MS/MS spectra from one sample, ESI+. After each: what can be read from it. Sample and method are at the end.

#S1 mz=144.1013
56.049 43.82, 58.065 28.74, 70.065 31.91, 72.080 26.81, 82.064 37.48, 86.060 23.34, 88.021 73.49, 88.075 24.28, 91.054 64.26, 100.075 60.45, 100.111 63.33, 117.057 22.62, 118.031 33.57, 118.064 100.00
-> Composition C7H14NO2+; not identified further. A better scan would help confirm this. RT = 17.8 min.
Assigned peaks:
100.111: C6H14N+
100.075: C5H10NO+
91.054: C7H7+
88.075: C4H10NO+
86.060: C4H8NO+
82.064: C5H8N+
72.080: C4H10N+
70.065: C4H8N+
58.065: C3H8N+
56.049: C3H6N+

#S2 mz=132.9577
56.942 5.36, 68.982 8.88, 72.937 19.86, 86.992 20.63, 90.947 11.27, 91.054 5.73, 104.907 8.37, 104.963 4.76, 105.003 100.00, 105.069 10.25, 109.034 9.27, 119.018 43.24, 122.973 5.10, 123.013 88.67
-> Mass differences fit C2H2O to 90.947, C2H4O2 to 72.937. No formula scored well. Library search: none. RT = 17.8 min

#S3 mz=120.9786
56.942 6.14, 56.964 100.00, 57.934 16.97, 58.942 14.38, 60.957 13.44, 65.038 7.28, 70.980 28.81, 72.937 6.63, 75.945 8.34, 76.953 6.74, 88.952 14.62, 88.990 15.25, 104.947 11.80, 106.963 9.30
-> Likely inorganic or metal-containing ion. RT = 17.8 min

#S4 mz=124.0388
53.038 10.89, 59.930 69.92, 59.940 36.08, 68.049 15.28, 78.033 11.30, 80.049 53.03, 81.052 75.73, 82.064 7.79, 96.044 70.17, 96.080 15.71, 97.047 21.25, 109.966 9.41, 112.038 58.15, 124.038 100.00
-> Likely formula C6H5NO2 ([M+H]+, ion C6H6NO2+). RT = 17.8 min

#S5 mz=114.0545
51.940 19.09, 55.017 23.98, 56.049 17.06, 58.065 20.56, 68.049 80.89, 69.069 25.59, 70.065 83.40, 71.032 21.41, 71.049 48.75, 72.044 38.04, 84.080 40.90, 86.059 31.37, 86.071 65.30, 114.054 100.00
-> Likely formula C5H7NO2 ([M+H]+, ion C5H8NO2+). RT = 17.8 min.
Assigned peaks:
114.054: precursor
86.059: C4H8NO+
72.044: C3H6NO+
71.049: C4H7O+
70.065: C4H8N+
68.049: C4H6N+
58.065: C3H8N+
56.049: C3H6N+
55.017: C3H3O+

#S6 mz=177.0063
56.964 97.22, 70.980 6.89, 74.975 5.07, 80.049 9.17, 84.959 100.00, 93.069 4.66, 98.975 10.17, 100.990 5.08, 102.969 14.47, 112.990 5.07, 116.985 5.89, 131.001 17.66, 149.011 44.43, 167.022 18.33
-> Probably not a sample metabolite as such: calcium adduct ion, CaC4H9O5+. RT = 17.9 min

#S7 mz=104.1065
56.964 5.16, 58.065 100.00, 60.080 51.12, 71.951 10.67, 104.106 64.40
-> [M]+ of C5H14NO; a weak lead is Choline, C[N+](C)(C)CCO or something close to it. Likely class: Organonitrogen compounds. RT = 17.9 min.
Assigned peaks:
104.106: precursor
60.080: C3H10N+
58.065: C3H8N+
Ranked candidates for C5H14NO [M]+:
Choline, C[N+](C)(C)CCO 45%
not listed 55%

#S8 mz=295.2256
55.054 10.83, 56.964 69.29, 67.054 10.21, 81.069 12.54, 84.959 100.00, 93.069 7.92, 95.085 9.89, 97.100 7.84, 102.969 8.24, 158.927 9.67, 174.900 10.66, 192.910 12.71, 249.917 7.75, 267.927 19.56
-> Ion formula probably C18H31O3+. Some main peaks are unassigned, so the spectrum may be mixed. RT = 17.9 min

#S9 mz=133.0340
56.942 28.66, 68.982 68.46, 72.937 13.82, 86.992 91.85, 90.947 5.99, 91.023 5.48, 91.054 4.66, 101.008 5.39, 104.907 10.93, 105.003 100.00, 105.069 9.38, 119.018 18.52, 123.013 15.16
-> Probably not a sample metabolite as such: magnesium adduct ion, MgC3H9O4+. RT = 17.9 min

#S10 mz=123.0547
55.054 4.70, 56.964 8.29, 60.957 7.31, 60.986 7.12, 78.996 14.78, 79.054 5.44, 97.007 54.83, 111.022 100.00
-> Composition C6H7N2O+; not identified further. A better scan would help confirm this. Some main peaks are unassigned, so the spectrum may be mixed. RT = 17.9 min

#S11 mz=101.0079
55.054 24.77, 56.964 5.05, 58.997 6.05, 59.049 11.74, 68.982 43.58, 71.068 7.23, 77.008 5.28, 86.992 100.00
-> Probably not a sample metabolite as such: magnesium adduct ion, MgC2H5O3+. RT = 17.9 min

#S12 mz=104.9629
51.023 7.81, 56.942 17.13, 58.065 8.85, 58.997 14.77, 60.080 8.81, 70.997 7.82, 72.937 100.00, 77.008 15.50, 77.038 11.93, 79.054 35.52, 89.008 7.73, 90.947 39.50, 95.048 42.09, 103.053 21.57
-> Mass differences fit CH4O to 72.937. No formula scored well. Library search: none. RT = 17.9 min

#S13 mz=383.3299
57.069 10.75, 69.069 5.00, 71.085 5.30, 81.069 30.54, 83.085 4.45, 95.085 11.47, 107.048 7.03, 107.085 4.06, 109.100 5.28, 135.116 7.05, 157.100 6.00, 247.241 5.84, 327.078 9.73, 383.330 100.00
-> [M+H]+ of C27H42O; a weak lead is 3,5-cholestadien-7-one, CC(C)CCCC(C)C1CCC2C3C(=O)C=C4C=CCCC4(C)C3CCC12C or something close to it. RT = 17.9 min.
Assigned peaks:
383.330: precursor
247.241: C18H31+
157.100: C12H13+
135.116: C10H15+
109.100: C8H13+
107.085: C8H11+
107.048: C7H7O+
95.085: C7H11+
83.085: C6H11+
81.069: C6H9+
71.085: C5H11+
69.069: C5H9+
57.069: C4H9+
Ranked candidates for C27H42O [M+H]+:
3,5-cholestadien-7-one, CC(C)CCCC(C)C1CCC2C3C(=O)C=C4C=CCCC4(C)C3CCC12C 41%
CC(C)CCCC(C)C1CCC2C3=CC=C4CC(=O)CCC4(C)C3CCC21C 20%
CC(C)CCCC(C)C1CCC2C3=CC(=O)C4CC=CCC4(C)C3CCC21C 6%
not listed 33%

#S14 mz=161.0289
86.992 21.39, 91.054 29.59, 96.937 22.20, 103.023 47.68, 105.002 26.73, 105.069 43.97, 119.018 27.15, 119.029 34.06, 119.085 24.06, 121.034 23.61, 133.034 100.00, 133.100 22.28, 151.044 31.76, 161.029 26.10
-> Mass differences fit CO to 133.034, C2H2O to 119.018. No formula scored well. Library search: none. RT = 17.9 min

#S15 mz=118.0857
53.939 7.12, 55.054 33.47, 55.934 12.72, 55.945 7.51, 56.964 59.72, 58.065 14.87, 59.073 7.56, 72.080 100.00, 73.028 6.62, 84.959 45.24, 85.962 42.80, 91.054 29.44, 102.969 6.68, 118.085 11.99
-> Ion formula probably C5H12NO2+. RT = 17.9 min

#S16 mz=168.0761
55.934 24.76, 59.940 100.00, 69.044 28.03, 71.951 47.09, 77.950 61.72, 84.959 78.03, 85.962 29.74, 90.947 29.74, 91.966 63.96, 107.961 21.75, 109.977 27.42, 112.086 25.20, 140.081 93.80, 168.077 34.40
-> Ion formula probably C7H10N3O2+. A better scan would help confirm this. Some main peaks are unassigned, so the spectrum may be mixed. RT = 17.9 min

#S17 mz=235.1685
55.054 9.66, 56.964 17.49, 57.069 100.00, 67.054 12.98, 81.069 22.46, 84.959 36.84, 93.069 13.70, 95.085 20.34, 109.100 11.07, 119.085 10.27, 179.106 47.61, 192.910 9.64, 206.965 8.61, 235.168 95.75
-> [M+H]+ of C15H22O2; a weak lead is 3,5-Ditert-butyl-4-hydroxybenzaldehyde, CC(C)(C)c1cc(C=O)cc(C(C)(C)C)c1O or something close to it. RT = 17.9 min.
Assigned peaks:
235.168: precursor
179.106: C11H15O2+
119.085: C9H11+
109.100: C8H13+
95.085: C7H11+
93.069: C7H9+
81.069: C6H9+
67.054: C5H7+
57.069: C4H9+
55.054: C4H7+
Ranked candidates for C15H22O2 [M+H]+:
3,5-Ditert-butyl-4-hydroxybenzaldehyde, CC(C)(C)c1cc(C=O)cc(C(C)(C)C)c1O 26%
3,5-Di-tert-butylsalicylaldehyde, CC(C)(C)c1cc(C=O)c(O)c(C(C)(C)C)c1 12%
not listed 62%

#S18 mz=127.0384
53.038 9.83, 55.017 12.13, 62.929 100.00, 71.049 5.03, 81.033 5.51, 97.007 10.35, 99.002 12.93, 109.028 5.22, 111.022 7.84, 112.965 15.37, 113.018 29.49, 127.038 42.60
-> Ion formula probably C6H7O3+. Some main peaks are unassigned, so the spectrum may be mixed. RT = 17.9 min

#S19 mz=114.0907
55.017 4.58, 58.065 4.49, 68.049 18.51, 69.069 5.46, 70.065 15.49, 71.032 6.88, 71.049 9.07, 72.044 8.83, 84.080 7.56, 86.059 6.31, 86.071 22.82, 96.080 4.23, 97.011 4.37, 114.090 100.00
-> Likely formula C6H11NO ([M+H]+, ion C6H12NO+). RT = 17.9 min.
Assigned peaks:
114.090: precursor
96.080: C6H10N+
86.059: C4H8NO+
84.080: C5H10N+
72.044: C3H6NO+
71.049: C4H7O+
70.065: C4H8N+
69.069: C5H9+
68.049: C4H6N+
58.065: C3H8N+
55.017: C3H3O+
Ranked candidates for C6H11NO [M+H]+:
Caprolactam, OC1=NCCCCC1 17%
2-imino-4-methylpentanal, CC(C)CC(=N)C=O 5%
2-iminohexanal, CCCCC(=N)C=O 5%
not listed 73%

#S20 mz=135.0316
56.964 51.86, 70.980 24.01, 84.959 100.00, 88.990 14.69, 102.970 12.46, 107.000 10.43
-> Mass differences fit C2H4 to 107.000, C2H6O to 88.990. No formula scored well. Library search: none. RT = 17.9 min

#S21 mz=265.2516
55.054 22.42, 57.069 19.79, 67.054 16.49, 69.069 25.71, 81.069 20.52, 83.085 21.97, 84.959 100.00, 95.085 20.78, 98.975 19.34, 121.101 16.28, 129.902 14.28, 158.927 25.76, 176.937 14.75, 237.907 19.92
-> Composition C18H33O+; not identified further. Some main peaks are unassigned, so the spectrum may be mixed. RT = 17.9 min

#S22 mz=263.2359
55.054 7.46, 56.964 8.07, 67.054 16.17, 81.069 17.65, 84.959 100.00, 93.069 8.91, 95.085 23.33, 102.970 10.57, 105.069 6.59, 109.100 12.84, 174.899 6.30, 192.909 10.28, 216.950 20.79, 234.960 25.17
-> Composition C18H31O+; not identified further. Some main peaks are unassigned, so the spectrum may be mixed. RT = 17.9 min

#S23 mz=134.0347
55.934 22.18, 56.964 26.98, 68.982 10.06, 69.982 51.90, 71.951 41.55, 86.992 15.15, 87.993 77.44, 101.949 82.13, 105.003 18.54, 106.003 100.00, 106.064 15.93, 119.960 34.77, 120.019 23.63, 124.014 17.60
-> Mass differences fit C2H4 to 106.003, C2H6O to 87.993. No formula scored well. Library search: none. RT = 17.9 min

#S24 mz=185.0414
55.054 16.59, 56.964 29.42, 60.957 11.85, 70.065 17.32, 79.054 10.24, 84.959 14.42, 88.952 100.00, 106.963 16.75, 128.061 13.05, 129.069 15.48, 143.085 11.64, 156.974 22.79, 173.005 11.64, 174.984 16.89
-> By mass alone: 55.054 C4H7+. No formula scored well. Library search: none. RT = 17.9 min

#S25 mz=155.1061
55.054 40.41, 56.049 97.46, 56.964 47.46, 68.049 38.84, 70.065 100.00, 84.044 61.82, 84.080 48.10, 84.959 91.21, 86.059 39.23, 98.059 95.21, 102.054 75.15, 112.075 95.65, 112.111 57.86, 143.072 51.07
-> By mass alone: 112.075 C6H10NO+, 98.059 C5H8NO+, 86.059 C4H8NO+, 84.080 C5H10N+, 84.044 C4H6NO+, 55.054 C4H7+. Possible markers: 84.080 (lysine or pipecolate immonium), 84.044 (glutamate or glutamine fragment). No formula scored well. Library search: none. RT = 17.9 min

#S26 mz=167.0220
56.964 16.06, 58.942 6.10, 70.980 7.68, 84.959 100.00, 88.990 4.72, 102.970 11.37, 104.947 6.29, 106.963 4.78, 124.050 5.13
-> Likely inorganic or metal-containing ion. RT = 17.9 min

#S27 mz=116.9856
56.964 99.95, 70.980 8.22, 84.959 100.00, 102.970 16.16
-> Likely inorganic or metal-containing ion. RT = 17.9 min

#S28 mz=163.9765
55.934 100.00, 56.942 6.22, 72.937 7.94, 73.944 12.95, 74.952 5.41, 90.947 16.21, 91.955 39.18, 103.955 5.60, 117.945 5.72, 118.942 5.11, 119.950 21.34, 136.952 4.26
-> Likely inorganic or metal-containing ion. RT = 17.9 min

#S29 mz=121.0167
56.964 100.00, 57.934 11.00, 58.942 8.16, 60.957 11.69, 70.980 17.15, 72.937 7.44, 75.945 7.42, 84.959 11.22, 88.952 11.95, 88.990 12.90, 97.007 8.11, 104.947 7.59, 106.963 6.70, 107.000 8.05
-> Likely inorganic or metal-containing ion. RT = 17.9 min

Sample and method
Instrument: Orbitrap Fusion Lumos
This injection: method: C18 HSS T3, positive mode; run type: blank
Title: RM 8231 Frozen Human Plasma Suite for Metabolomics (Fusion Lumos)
